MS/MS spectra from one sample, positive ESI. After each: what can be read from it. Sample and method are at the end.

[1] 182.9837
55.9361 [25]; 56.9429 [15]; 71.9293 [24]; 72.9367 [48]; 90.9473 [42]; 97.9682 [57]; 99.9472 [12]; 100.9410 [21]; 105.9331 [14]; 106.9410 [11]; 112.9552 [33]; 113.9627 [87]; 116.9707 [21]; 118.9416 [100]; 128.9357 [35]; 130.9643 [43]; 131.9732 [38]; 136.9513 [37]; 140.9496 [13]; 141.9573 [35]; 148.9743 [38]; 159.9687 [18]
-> Reads as inorganic or metal-containing ion. (p = 0.80). Eluted at 12.4 min.

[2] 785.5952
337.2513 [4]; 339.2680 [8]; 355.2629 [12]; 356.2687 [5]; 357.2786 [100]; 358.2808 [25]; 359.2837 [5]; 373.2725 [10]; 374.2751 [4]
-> Composition C48H81O8+; not identified further. This scan alone may not settle the call. Eluted at 6.1 min.

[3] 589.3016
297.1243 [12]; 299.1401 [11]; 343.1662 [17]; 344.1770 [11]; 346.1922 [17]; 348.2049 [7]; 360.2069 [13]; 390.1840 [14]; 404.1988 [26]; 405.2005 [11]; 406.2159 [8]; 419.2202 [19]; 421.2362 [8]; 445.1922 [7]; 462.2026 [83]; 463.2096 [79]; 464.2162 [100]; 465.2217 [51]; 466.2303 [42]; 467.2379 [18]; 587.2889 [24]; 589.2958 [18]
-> C33H41N4O6+; most likely C33H40N4O6 as [M+H]+. No structure assigned. Class: Tetrapyrroles and derivatives. This scan alone may not settle the call. (p = 0.81). Eluted at 4.7 min.
Assigned peaks: 466.2303 C26H32N3O5+ | 463.2096 C28H31O6+ | 462.2026 C31H28NO3+ | 419.2202 C27H31O4+ | 360.2069 C25H28O2+• | 348.2049 C22H26N3O+ | 343.1662 C24H23O2+ | 299.1401 C22H19O+ | 297.1243 C22H17O+
Ranked candidates for C33H40N4O6 [M+H]+: CC=C1C(=CC2=NC(=Cc3[nH]c(CC4NC(=O)C(CC)=C4C)c(C)c3CCC(=O)O)C(CCC(=O)O)=C2C)NC(=O)C1C (in silico), p=12% | not listed, p=88%

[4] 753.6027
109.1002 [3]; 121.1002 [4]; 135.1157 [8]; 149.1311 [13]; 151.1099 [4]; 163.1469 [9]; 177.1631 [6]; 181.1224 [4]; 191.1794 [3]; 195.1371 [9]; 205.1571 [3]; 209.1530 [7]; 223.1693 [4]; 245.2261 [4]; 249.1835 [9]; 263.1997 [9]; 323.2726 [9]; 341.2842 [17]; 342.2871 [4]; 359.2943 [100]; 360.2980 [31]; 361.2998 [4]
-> Composition C48H81O6+; not identified further. Eluted at 6.9 min.

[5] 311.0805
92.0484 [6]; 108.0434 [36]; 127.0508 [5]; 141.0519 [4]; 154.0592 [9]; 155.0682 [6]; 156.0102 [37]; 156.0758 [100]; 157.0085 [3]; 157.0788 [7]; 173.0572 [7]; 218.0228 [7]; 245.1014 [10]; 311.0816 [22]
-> [M+H]+ of C12H14N4O4S, probably Sulfadimethoxine, COc1cc(NS(=O)(=O)c2ccc(N)cc2)nc(OC)n1. Class: Benzene and substituted derivatives. (p = 0.79). Eluted at 3.8 min.
Assigned peaks: 311.0816 C12H15N4O4S+ precursor | 245.1014 C12H13N4O2+ | 156.0758 C6H10N3O2+ from *Nc1cc(OC)nc(OC)n1 | 156.0102 C6H6NO2S+ from *S(=O)(=O)c1ccc(N)cc1 | 154.0592 C6H8N3O2+ from *Nc1cc(OC)nc(OC)n1 | 108.0434 C6H6NO+ | 92.0484 C6H6N+ from *c1ccc(N)cc1
Ranked candidates for C12H14N4O4S [M+H]+: Sulfadimethoxine, COc1cc(NS(=O)(=O)c2ccc(N)cc2)nc(OC)n1, p=79% | sulphamoprine, COc1cc(OC)nc(NS(=O)(=O)c2ccc(N)cc2)n1, p=9% | Sulfadoxine, COc1ncnc(NS(=O)(=O)c2ccc(N)cc2)c1OC, p=5% | not listed, p=7%

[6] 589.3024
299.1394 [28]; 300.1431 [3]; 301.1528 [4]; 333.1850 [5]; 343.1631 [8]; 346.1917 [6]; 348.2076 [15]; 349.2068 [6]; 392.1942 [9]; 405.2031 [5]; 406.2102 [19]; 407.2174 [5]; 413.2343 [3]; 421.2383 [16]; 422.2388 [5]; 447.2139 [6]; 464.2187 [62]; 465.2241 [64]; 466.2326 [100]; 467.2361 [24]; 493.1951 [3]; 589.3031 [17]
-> C33H41N4O6+; most likely C33H40N4O6 as [M+H]+. No structure assigned. Class: Tetrapyrroles and derivatives. (p = 0.86). Eluted at 4.7 min.
Assigned peaks: 589.3031 C33H41N4O6+ precursor | 465.2241 C28H33O6+ | 464.2187 C31H30NO3+ | 447.2139 C28H31O5+ | 421.2383 C30H31NO+• | 406.2102 C24H28N3O3+ | 405.2031 C26H29O4+ | 392.1942 C23H26N3O3+ | 349.2068 C14H29N4O6+ | 348.2076 C24H28O2+• | 343.1631 C19H23N2O4+ | 301.1528 C17H21N2O3+ | 299.1394 C20H17N3+•
Ranked candidates for C33H40N4O6 [M+H]+: CC=C1C(=CC2=NC(=Cc3[nH]c(CC4NC(=O)C(CC)=C4C)c(C)c3CCC(=O)O)C(CCC(=O)O)=C2C)NC(=O)C1C (in silico), p=13% | not listed, p=87%

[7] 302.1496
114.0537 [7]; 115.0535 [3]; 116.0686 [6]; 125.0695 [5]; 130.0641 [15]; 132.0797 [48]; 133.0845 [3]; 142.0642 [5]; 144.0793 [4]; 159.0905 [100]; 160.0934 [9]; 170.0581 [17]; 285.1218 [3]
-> Likely trp-pro, NC(Cc1c[nH]c2ccccc12)C(=O)N1CCCC1C(=O)O or a close isomer (C16H19N3O3, [M+H]+). Class: Carboxylic acids and derivatives. (p = 0.85). Eluted at 2.8 min.
Assigned peaks: 170.0581 C11H8NO+ | 159.0905 C10H11N2+ | 142.0642 C10H8N+ | 132.0797 C9H10N+ | 130.0641 C9H8N+ | 125.0695 C6H9N2O+ | 114.0537 C5H8NO2+
Ranked candidates for C16H19N3O3 [M+H]+: trp-pro, NC(Cc1c[nH]c2ccccc12)C(=O)N1CCCC1C(=O)O, p=85% | not listed, p=15%

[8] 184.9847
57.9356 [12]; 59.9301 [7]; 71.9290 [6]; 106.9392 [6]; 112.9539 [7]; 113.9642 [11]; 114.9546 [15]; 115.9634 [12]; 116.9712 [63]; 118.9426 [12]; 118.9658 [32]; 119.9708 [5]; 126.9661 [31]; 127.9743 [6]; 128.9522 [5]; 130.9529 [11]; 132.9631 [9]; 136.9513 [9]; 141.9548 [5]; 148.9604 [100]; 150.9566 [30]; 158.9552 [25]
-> Reads as inorganic or metal-containing ion. (p = 0.80). Eluted at 12.2 min.

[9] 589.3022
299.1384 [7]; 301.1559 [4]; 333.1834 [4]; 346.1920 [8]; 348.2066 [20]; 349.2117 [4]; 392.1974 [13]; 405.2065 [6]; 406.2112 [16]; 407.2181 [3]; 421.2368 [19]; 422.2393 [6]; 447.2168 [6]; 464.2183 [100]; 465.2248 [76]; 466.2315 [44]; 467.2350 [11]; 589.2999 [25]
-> C33H41N4O6+; most likely C33H40N4O6 as [M+H]+. No structure assigned. Class: Tetrapyrroles and derivatives. (p = 0.87). Eluted at 4.6 min.
Assigned peaks: 589.2999 C33H41N4O6+ precursor | 466.2315 C26H32N3O5+ | 465.2248 C28H33O6+ | 464.2183 C31H30NO3+ | 421.2368 C28H29N4+ | 392.1974 C28H26NO+ | 348.2066 C24H28O2+• | 333.1834 C23H25O2+ | 301.1559 C22H21O+ | 299.1384 C17H19N2O3+
Ranked candidates for C33H40N4O6 [M+H]+: CC=C1C(=CC2=NC(=Cc3[nH]c(CC4NC(=O)C(CC)=C4C)c(C)c3CCC(=O)O)C(CCC(=O)O)=C2C)NC(=O)C1C (in silico), p=13% | not listed, p=87%

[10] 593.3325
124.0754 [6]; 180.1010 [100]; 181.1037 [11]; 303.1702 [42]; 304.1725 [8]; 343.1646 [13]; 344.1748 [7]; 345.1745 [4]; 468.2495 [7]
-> [M+H]+ of C33H44N4O6; best candidate, uncertain: Urobilinogen, CCC1=C(C)C(Cc2[nH]c(Cc3[nH]c(CC4NC(=O)C(C)=C4CC)c(C)c3CCC(=O)O)c(CCC(=O)O)c2C)NC1=O. Class: Tetrapyrroles and derivatives. (p = 0.65). Eluted at 5.4 min.
Assigned peaks: 468.2495 C31H34NO3+ | 343.1646 C22H21N3O+• | 303.1702 C20H21N3+• | 180.1010 C10H14NO2+ | 124.0754 C7H10NO+
Ranked candidates for C33H44N4O6 [M+H]+: Urobilinogen, CCC1=C(C)C(Cc2[nH]c(Cc3[nH]c(CC4NC(=O)C(C)=C4CC)c(C)c3CCC(=O)O)c(CCC(=O)O)c2C)NC1=O, p=65% | CCC1=C(C)C(Cc2[nH]c(Cc3[nH]c(CC4NC(=O)C(CC)=C4C)c(C)c3CCC(=O)O)c(CCC(=O)O)c2C)NC1=O, p=6% | not listed, p=29%

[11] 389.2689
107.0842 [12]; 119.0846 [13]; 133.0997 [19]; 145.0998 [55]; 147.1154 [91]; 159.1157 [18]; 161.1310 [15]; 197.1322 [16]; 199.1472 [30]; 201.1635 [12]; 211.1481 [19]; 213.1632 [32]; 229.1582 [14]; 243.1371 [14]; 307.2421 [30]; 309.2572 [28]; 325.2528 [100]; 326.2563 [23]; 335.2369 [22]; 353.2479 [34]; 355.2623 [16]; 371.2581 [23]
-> Composition C24H37O4+; not identified further. Class: Steroids and steroid derivatives. (p = 1.00). Eluted at 5.7 min.
Assigned peaks: 243.1371 C16H19O2+ | 229.1582 C16H21O+ | 213.1632 C16H21+ | 199.1472 C15H19+ | 161.1310 C12H17+ | 159.1157 C12H15+ | 147.1154 C11H15+ | 145.0998 C11H13+ | 133.0997 C10H13+ | 119.0846 C9H11+ | 107.0842 C8H11+

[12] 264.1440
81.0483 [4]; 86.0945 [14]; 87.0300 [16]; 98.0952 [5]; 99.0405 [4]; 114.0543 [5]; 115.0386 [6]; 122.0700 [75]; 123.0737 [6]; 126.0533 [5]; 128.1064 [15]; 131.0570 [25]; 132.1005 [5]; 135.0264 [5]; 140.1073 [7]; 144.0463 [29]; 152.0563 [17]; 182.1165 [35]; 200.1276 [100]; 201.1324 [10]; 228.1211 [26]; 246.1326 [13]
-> C11H22NO6+; most likely C11H21NO6 as [M+H]+. No structure assigned. Class: Carboxylic acids and derivatives. (p = 0.89). Eluted at 0.4 min.
Assigned peaks: 246.1326 C11H20NO5+ | 228.1211 C11H18NO4+ | 200.1276 C10H18NO3+ | 182.1165 C10H16NO2+ | 132.1005 C6H14NO2+ | 128.1064 C7H14NO+ | 126.0533 C6H8NO2+ | 115.0386 C5H7O3+ | 114.0543 C5H8NO2+ | 98.0952 C6H12N+
Ranked candidates for C11H21NO6 [M+H]+: CC(C)CC(NCC(=O)C(O)C(O)CO)C(=O)O, p=13% | not listed, p=87%

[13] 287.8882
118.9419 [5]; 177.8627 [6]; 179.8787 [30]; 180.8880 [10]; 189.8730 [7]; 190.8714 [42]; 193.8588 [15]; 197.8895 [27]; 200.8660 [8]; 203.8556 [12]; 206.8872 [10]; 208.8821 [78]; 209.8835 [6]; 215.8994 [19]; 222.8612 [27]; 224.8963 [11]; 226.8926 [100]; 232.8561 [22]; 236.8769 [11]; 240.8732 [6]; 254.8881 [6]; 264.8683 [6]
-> Reads as inorganic or metal-containing ion. (p = 0.80). Eluted at 12.4 min.

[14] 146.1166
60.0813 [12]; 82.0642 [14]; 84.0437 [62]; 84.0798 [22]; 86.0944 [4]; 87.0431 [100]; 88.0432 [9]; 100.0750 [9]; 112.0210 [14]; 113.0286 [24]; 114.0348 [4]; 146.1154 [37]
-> [M]+ of C7H16NO2; best candidate, uncertain: Acetylcholine, CC(=O)OCC[N+](C)(C)C. (p = 0.53). Eluted at 0.3 min.
Assigned peaks: 146.1154 C7H16NO2+ precursor | 100.0750 C5H10NO+ | 87.0431 C4H7O2+ | 84.0798 C5H10N+ | 84.0437 C4H6NO+ | 82.0642 C5H8N+ | 60.0813 C3H10N+
Ranked candidates for C7H16NO2 [M]+: Acetylcholine, CC(=O)OCC[N+](C)(C)C, p=53% | Deoxycarnitine, C[N+](C)(C)CCCC(=O)O, p=9% | not listed, p=38%

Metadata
Source: Homo sapiens
MS platform: impact
Material: feces
Treatment: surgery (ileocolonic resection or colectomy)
Clinical group: Crohn's disease
Project: SEED Grants - IBD Fecal
